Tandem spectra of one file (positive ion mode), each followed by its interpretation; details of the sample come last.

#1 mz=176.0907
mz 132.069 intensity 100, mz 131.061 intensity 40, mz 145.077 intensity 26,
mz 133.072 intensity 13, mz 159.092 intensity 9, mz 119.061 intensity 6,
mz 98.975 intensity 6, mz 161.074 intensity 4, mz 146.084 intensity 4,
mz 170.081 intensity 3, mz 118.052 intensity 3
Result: No confident match or formula. Retention 1.9 min.

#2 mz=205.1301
mz 131.061 intensity 100, mz 187.126 intensity 68, mz 132.068 intensity 60,
mz 145.079 intensity 17, mz 104.050 intensity 16 C7H6N+, mz 133.072 intensity 12,
mz 188.130 intensity 12, mz 159.094 intensity 11, mz 158.080 intensity 8,
mz 172.095 intensity 8, mz 163.015 intensity 7, mz 130.843 intensity 6,
mz 201.041 intensity 6, mz 119.066 intensity 6, mz 168.042 intensity 6,
mz 189.127 intensity 6, mz 148.001 intensity 5, mz 109.030 intensity 5,
mz 163.083 intensity 5, mz 69.989 intensity 5, mz 129.048 intensity 5,
mz 171.087 intensity 5, mz 179.807 intensity 5, mz 72.930 intensity 5,
mz 83.090 intensity 5, mz 111.115 intensity 5, mz 102.997 intensity 5,
mz 145.010 intensity 5
Result: Ion C12H17N2O+, likely [M+H]+ of C12H16N2O; structure open. A better scan would help confirm this. Confidence 0.85. Retention 1.9 min.

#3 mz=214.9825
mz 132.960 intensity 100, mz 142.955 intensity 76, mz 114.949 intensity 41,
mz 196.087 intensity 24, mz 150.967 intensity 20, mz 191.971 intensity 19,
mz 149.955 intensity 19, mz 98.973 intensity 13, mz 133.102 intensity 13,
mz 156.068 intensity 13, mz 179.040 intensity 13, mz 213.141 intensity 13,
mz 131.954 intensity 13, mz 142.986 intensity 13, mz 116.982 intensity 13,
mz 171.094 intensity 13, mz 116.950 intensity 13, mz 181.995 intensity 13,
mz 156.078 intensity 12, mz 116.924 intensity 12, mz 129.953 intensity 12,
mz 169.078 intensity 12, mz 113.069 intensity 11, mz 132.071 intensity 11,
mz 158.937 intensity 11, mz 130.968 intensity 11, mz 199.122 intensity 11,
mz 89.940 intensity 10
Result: Reads as inorganic or metal-containing ion. A better scan would help confirm this. Confidence 0.77. Retention 2.0 min.

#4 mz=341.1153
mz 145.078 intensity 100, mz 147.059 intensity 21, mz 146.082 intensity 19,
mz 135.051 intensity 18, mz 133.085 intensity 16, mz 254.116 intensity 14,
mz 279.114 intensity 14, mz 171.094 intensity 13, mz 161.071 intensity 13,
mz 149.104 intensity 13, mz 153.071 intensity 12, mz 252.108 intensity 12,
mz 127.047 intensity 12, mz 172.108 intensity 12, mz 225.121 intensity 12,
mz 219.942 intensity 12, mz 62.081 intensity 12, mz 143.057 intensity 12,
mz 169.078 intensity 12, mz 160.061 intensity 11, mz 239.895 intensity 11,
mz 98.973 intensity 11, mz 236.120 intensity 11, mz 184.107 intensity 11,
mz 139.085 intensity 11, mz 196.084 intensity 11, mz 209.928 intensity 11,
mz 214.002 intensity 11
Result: Formula candidates: C15H21N2O5S+ (87% of fragment height). Retention 2.1 min.

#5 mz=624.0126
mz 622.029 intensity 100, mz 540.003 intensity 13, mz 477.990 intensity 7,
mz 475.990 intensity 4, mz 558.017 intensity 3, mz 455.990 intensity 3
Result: Reads as inorganic or metal-containing ion. A better scan would help confirm this. Confidence 0.58. Retention 2.1 min.

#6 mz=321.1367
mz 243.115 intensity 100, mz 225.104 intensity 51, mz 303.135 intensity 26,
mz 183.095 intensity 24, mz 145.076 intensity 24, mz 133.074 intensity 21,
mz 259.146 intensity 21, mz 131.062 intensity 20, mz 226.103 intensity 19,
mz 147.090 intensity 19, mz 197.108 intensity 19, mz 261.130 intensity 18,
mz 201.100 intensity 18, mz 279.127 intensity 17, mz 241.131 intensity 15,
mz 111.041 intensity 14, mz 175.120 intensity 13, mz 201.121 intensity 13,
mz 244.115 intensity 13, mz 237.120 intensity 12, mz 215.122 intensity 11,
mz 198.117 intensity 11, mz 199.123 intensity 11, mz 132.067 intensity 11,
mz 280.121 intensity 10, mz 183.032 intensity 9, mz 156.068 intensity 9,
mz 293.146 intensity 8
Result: Precursor loses C2H2O to 279.127. Formula candidates: C15H21N4O2S+ (91% of fragment height). Retention 2.3 min.

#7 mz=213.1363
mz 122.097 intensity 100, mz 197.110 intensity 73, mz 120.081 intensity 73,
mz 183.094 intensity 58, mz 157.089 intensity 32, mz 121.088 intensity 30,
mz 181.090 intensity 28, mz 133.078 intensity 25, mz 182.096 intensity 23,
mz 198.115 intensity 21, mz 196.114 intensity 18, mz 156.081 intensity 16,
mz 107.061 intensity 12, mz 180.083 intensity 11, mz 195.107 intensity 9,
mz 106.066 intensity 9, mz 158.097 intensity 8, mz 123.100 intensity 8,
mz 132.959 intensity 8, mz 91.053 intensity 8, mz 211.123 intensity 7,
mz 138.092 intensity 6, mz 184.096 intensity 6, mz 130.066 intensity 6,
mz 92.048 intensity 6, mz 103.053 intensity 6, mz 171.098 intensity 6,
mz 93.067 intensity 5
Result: Precursor loses CH5N to 182.096. Small ions: 122.097 C8H12N+. Retention 2.4 min.

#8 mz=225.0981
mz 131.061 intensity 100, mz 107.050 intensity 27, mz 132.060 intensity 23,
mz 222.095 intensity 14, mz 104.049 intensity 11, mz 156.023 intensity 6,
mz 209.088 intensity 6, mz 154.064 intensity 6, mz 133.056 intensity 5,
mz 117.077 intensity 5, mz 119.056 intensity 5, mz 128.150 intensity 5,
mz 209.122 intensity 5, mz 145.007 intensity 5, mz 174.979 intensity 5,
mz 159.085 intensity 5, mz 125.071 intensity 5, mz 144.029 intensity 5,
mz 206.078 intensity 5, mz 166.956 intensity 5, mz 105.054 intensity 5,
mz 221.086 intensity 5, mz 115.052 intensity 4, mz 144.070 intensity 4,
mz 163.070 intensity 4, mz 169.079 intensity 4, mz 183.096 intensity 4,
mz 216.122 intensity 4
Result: Formula candidates: C9H13N4O3+ (52% of fragment height). Retention 2.4 min.

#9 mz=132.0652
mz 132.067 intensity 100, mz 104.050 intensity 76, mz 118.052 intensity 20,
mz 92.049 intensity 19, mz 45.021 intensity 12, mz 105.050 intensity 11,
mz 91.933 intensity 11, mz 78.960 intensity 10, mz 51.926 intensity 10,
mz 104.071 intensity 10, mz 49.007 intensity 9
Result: Tentative composition C5H10NO3+. Retention 2.6 min.

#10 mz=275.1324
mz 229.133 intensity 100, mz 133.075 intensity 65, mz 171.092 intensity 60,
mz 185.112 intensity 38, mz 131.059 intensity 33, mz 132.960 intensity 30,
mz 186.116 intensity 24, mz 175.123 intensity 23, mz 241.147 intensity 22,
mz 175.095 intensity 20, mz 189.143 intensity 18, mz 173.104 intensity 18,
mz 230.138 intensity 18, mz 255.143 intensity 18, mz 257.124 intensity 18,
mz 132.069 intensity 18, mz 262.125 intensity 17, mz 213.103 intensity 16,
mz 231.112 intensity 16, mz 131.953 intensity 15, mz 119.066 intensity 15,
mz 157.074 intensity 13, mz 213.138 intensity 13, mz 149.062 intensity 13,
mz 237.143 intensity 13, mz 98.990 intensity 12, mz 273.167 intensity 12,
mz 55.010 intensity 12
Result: Precursor loses H2O to 257.124, H2S to 241.147. Retention 2.7 min.

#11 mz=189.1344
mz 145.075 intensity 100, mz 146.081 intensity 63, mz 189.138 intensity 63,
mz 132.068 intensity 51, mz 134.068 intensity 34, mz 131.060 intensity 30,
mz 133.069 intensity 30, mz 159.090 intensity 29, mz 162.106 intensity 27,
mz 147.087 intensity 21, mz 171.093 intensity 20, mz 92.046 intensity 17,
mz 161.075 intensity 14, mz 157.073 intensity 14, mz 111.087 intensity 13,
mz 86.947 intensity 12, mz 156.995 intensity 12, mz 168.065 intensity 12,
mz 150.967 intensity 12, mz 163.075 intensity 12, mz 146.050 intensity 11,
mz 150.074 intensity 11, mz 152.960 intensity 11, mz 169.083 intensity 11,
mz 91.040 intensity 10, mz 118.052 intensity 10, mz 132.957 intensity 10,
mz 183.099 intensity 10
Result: Precursor loses C6H6 to 111.087. Small ions: 146.081 C6H12NO3+. Retention 2.8 min.

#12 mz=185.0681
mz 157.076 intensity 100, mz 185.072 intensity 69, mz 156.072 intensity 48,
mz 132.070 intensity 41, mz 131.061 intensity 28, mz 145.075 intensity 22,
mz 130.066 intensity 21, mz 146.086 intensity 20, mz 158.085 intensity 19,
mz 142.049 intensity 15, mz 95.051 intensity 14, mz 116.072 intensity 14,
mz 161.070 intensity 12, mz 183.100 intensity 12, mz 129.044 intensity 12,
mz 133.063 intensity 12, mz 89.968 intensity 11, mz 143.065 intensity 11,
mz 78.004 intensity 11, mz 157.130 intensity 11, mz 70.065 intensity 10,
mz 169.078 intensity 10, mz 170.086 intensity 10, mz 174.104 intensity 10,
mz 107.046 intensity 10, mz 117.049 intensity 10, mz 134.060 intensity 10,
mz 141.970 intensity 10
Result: Ion formula C11H9N2O+; adduct and structure open. A better scan would help confirm this. Retention 2.8 min.

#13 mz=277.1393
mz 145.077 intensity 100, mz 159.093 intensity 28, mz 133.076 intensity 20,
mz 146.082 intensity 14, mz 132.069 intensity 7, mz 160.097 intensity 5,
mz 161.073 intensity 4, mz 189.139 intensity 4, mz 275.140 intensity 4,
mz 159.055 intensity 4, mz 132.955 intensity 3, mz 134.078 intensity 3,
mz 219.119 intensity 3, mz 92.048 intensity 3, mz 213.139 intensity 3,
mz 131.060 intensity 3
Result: Not annotated. Retention 2.8 min.

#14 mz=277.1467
mz 159.093 intensity 100 C10H11N2+, mz 133.077 intensity 52 C8H9N2+, mz 189.140 intensity 16,
mz 131.062 intensity 11, mz 149.108 intensity 11 C9H13N2+, mz 145.077 intensity 11,
mz 160.095 intensity 10, mz 277.148 intensity 9, mz 134.080 intensity 7,
mz 132.070 intensity 6, mz 132.958 intensity 6, mz 229.132 intensity 5,
mz 173.108 intensity 5 C11H13N2+, mz 118.064 intensity 4, mz 190.144 intensity 4,
mz 146.083 intensity 4, mz 241.135 intensity 3
Result: Tentative composition C17H17N4+. Confidence 0.51. Retention 2.9 min.

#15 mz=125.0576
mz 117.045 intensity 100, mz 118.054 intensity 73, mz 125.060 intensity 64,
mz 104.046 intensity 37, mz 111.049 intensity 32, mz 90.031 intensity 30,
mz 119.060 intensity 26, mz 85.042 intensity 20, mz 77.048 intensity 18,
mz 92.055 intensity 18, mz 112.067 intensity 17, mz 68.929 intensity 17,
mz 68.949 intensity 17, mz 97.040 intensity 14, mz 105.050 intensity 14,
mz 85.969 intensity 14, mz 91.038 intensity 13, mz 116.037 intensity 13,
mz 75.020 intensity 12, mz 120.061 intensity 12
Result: Small ions: 97.040 C4H5N2O+. Retention 2.9 min.

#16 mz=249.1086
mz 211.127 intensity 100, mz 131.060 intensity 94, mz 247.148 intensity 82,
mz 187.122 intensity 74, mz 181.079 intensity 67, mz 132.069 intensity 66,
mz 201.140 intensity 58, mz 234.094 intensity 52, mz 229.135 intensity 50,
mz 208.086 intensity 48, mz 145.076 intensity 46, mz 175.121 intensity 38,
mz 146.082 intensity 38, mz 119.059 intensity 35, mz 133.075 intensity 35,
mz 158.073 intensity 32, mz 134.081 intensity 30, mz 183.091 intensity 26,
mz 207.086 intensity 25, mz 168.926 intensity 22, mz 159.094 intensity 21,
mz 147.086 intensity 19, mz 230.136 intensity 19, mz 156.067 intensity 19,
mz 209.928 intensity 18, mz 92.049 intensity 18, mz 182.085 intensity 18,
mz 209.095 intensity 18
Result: Small ions: 134.081 C5H12NO3+. Retention 3.0 min.

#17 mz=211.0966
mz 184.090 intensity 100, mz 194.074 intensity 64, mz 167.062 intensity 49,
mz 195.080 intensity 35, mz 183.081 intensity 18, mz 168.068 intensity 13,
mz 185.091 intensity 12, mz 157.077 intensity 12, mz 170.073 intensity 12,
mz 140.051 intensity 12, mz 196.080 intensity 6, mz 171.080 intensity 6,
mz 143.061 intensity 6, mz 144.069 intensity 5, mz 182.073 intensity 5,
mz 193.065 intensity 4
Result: Formula candidates: C11H16ClN2+ (83% of fragment height). Retention 3.0 min.

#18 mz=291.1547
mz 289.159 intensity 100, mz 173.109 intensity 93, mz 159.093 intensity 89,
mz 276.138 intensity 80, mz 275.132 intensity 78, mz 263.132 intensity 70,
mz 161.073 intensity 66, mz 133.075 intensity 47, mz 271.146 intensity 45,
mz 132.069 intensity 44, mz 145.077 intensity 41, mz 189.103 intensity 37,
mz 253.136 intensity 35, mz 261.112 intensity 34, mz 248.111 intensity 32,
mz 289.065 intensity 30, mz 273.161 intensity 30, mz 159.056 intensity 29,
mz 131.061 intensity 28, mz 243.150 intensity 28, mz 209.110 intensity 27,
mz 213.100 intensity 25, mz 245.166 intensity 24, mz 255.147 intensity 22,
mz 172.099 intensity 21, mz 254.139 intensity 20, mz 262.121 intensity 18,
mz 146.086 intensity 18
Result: Reads as calcium adduct ion (CaC12H29NO2S+). Confidence 0.56. Retention 3.0 min.

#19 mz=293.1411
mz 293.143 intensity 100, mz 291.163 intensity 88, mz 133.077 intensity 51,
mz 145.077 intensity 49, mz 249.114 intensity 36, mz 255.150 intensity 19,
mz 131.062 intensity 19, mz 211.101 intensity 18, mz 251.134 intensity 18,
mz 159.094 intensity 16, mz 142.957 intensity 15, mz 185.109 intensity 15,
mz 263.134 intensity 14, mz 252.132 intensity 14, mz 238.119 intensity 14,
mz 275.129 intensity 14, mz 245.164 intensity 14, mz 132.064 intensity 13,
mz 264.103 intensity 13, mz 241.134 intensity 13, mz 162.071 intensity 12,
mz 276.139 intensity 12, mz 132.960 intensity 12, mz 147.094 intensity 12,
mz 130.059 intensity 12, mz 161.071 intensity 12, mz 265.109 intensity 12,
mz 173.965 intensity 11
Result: Precursor loses C2H4 to 265.109, CH2O to 263.134, C2H2O to 251.134. Retention 3.0 min.

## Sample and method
Acquired on: impact
Study design: Marine sea surface water and sea spray aerosol samples were collected over a period of weeks in a mesocosm-type study (CAICE). Surface water was extracted on C18 or carbon (CARB) solid-phase filters and compared with aerosol samples by LC-MS.
Material: sea spray aerosol
Method: injection 5 uL
Extract: aerosol headspace collection
Data set: CAICE CARB C18 Aerosol Headspace Samples Maxis Impact LCMS Runs
Repository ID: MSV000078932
